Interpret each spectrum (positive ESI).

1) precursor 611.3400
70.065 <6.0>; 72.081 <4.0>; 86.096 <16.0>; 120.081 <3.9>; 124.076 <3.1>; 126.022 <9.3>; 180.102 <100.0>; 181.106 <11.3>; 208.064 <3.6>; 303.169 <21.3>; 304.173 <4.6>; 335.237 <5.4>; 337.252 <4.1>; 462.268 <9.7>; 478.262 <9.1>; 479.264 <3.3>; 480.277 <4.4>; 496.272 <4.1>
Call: Fragments with one fitting formula: 86.096 C5H12N+, 70.065 C4H8N+. It comes off at 3.7 min.

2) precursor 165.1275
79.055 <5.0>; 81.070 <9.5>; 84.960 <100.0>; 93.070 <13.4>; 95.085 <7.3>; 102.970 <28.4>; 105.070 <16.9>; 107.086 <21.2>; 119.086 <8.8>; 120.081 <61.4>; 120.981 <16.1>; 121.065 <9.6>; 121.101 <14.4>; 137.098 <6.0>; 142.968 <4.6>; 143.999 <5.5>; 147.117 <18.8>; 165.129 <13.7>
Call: Mass differences fit H2O to 147.117. Fragments with one fitting formula: 147.117 C11H15+, 121.101 C9H13+, 120.081 C8H10N+, 119.086 C9H11+, 107.086 C8H11+, 105.070 C8H9+, 93.070 C7H9+, 81.070 C6H9+. It comes off at 3.8 min.

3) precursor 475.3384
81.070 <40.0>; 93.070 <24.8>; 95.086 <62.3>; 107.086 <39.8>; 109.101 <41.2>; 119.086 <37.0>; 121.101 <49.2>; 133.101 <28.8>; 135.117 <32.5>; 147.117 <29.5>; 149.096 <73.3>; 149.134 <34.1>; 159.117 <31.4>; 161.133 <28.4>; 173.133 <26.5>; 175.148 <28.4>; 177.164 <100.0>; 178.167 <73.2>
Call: Best ion formula, uncertain: C29H47O5+. It comes off at 5.0 min.
Candidates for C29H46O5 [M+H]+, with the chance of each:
  16-Desacetylfusidic acid, CC(C)=CCCC(C(=O)O)=C1C(O)CC2(C)C1CC(O)C1C3(C)CCC(O)C(C)C3CCC12C 20%
  other 80%

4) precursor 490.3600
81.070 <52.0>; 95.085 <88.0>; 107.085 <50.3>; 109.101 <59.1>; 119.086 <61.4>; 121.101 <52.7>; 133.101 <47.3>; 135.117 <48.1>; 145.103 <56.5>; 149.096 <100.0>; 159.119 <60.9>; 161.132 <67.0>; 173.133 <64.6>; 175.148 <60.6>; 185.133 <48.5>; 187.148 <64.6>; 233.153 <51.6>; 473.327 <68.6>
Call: Fragments with one fitting formula: 161.132 C12H17+, 135.117 C10H15+, 121.101 C9H13+, 119.086 C9H11+, 109.101 C8H13+, 107.085 C8H11+, 95.085 C7H11+, 81.070 C6H9+. It comes off at 4.6 min.

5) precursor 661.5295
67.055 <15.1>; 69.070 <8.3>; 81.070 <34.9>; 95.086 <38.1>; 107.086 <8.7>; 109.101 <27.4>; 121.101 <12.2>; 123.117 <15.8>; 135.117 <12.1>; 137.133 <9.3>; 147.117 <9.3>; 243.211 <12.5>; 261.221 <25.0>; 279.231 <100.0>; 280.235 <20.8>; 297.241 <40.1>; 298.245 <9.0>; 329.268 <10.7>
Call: Fragments with one fitting formula: 137.133 C10H17+, 135.117 C10H15+, 123.117 C9H15+, 121.101 C9H13+, 109.101 C8H13+, 95.086 C7H11+, 81.070 C6H9+, 67.055 C5H7+. It comes off at 5.3 min.

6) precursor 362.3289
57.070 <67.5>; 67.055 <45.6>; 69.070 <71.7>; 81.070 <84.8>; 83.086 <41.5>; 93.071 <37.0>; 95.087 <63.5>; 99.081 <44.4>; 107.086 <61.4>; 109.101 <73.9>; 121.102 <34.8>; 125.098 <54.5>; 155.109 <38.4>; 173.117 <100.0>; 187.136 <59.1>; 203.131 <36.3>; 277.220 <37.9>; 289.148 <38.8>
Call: C20H44NO4+; most likely C20H40O4 as [M+NH4]+. No structure assigned. It comes off at 4.6 min.

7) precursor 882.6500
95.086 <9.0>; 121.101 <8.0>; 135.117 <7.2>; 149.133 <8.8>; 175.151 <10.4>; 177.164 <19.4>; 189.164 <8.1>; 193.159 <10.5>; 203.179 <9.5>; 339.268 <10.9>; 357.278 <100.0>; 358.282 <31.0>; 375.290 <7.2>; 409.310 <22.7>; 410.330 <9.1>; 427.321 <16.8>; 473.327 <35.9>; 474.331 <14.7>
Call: Best ion formula, uncertain: C53H88NO9+. It comes off at 5.0 min.

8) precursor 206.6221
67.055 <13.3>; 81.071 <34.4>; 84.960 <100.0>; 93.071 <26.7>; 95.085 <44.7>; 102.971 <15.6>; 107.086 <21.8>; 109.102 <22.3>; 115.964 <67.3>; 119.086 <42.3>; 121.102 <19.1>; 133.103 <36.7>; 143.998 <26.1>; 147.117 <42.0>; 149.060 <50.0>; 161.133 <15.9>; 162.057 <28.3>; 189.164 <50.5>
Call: Unassigned. It comes off at 4.8 min.

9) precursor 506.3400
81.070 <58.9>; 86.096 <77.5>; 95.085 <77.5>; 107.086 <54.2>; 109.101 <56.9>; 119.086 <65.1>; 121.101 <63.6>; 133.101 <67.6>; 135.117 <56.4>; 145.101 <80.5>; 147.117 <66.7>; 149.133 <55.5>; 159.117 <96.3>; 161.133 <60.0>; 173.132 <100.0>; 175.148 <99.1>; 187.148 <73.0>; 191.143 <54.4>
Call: Fragments with one fitting formula: 159.117 C12H15+, 147.117 C11H15+, 145.101 C11H13+, 133.101 C10H13+, 121.101 C9H13+, 119.086 C9H11+, 95.085 C7H11+, 86.096 C5H12N+. It comes off at 3.7 min.

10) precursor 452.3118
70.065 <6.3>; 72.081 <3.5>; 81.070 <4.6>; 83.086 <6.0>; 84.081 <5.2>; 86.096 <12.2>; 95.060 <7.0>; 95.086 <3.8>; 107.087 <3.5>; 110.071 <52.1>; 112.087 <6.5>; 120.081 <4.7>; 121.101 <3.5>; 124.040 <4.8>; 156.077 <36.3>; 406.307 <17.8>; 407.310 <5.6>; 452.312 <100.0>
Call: Mass differences fit CH2O2 to 406.307. C24H42N3O5+; most likely C24H41N3O5 as [M+H]+. No structure assigned. Likely class: Carboxylic acids and derivatives. A better scan would help confirm this. It comes off at 3.6 min.
Candidates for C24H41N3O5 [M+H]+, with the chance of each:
  O=C(O)CCCCCCCCCCCCCCCCC(=O)NC(Cc1cnc[nH]1)C(=O)O (in silico) 11%
  O=C(CCCCCCCC1OC1CCCCCCCCO)NC(Cc1cnc[nH]1)C(=O)O (in silico) 4%
  other 85%

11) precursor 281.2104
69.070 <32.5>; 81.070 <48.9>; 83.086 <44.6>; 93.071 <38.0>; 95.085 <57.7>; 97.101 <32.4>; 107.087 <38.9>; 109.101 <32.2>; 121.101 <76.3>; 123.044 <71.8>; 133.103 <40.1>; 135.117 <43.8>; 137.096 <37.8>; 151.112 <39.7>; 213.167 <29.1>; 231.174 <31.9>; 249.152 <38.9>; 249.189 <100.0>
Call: Fragments: 123.044 C7H7O2+, 121.101 C9H13+, 95.085 C7H11+. Composition C17H29O3+; not identified further. It comes off at 4.6 min.

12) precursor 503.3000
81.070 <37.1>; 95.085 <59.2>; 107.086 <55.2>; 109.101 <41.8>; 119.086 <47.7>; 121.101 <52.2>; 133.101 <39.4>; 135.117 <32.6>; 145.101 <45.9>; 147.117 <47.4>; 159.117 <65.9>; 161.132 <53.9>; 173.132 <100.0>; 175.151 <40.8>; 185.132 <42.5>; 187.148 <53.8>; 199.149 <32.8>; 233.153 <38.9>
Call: Fragments with one fitting formula: 161.132 C12H17+, 159.117 C12H15+, 147.117 C11H15+, 145.101 C11H13+, 121.101 C9H13+, 119.086 C9H11+, 107.086 C8H11+, 95.085 C7H11+. Tentative formulas, best first: C29H43O7+ (91% of fragment height). It comes off at 4.3 min.

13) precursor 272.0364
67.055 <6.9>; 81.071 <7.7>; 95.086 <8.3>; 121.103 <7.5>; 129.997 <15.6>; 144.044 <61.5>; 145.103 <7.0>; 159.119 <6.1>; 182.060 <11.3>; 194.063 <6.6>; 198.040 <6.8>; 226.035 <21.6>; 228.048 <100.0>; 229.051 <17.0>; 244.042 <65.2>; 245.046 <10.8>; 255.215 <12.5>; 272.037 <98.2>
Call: Mass differences fit CO to 244.042, CO2 to 228.048. Fragments with one fitting formula: 81.071 C6H9+, 67.055 C5H7+. It comes off at 3.8 min.

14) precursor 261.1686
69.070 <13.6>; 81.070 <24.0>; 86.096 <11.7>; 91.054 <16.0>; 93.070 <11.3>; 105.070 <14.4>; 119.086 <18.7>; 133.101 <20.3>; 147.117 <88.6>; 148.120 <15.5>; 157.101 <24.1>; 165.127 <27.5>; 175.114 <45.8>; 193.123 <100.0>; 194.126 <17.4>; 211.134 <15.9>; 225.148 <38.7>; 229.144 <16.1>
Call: Mass differences fit CH4O to 229.144, 2 H2O to 225.148. Fragments with one fitting formula: 157.101 C12H13+, 147.117 C11H15+, 133.101 C10H13+, 119.086 C9H11+, 105.070 C8H9+, 91.054 C7H7+, 81.070 C6H9+, 69.070 C5H9+. It comes off at 3.5 min.

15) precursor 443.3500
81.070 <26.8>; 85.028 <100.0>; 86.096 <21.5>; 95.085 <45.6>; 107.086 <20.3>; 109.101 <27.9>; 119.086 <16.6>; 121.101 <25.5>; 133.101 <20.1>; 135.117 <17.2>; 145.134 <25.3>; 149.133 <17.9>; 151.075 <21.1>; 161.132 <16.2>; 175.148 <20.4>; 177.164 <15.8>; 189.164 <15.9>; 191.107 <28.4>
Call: Fragments with one fitting formula: 133.101 C10H13+, 121.101 C9H13+, 109.101 C8H13+, 107.086 C8H11+, 95.085 C7H11+, 86.096 C5H12N+, 85.028 C4H5O2+, 81.070 C6H9+. Tentative formulas, best first: C24H47N2O5+ (100% of fragment height). It comes off at 4.8 min.

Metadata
Organism: Mus musculus
Mass spectrometer: Q Exactive
Sample: medium: high-fat diet; material: feces; method: RPLC positive mode Q Exactive; health: healthy; time: age 10 weeks; genotype: Ldlr knockout; treatment: air (control)
Title: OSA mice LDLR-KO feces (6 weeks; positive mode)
